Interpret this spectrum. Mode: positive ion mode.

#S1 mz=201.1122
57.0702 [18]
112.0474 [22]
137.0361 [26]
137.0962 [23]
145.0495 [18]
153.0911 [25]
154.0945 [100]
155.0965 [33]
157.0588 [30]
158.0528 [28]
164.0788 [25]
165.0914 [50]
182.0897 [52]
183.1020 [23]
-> Tentative composition C10H17O4+. RT = 184 s

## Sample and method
Species: Alternaria
MS platform: Q Exactive
Extract: ethyl acetate
Time: 3 weeks
Method: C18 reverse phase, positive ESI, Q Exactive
Material: fungal culture extract
Title: Chemical and Genetic Fungal Diversity
